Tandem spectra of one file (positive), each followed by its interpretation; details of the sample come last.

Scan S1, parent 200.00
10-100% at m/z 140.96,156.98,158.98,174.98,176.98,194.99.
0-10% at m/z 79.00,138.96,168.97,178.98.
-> Reads as inorganic or metal-containing ion. A better scan would help confirm this. Estimated probability 0.73. Elutes at 5.2 min.

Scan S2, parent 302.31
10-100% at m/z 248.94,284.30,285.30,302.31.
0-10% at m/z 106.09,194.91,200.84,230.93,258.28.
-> The ion is C18H40NO2+. A better scan would help confirm this. Elutes at 6.0 min.

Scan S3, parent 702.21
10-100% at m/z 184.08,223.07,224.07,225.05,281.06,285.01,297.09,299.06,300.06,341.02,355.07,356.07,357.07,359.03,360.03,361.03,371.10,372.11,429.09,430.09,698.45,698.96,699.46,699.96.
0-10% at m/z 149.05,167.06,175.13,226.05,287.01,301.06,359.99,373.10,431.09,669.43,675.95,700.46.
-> Reads as siloxane background ion. A better scan would help confirm this. Estimated probability 0.93. Elutes at 9.5 min.

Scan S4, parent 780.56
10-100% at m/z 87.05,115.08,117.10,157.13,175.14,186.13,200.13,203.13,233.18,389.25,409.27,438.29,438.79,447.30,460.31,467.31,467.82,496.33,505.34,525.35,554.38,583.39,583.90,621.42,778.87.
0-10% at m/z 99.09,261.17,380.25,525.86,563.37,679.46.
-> The ion is C44H79NO8P+. A better scan would help confirm this. Elutes at 9.8 min.

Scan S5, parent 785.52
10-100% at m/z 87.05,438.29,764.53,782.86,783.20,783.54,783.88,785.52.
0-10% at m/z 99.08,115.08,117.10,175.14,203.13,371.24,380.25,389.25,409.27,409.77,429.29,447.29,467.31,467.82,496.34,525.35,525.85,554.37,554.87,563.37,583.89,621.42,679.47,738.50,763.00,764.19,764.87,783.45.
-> Best ion formula, uncertain: C41H74N2O10P+. A better scan would help confirm this. Elutes at 9.9 min.

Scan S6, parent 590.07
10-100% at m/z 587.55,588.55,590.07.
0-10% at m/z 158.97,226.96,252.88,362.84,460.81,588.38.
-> Reads as inorganic or metal-containing ion. A better scan would help confirm this. Estimated probability 0.78. Elutes at 10.0 min.

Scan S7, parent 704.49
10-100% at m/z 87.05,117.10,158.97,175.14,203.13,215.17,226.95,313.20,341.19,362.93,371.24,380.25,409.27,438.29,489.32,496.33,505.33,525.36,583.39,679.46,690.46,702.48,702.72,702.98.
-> Best ion formula, uncertain: C44H67NO4P+. This ion alone may not settle the call. Elutes at 11.3 min.

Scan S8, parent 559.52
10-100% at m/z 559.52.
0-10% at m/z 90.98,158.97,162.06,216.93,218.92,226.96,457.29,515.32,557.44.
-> Reads as inorganic or metal-containing ion. A better scan would help confirm this. Estimated probability 0.66. Elutes at 11.4 min.

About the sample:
Mass spectrometer: impact
Run type: blank
Method: LC-MS C18 positive ESI, maXis Impact
Keywords: Chagas, fecal, Trypanosoma cruzi
Accession: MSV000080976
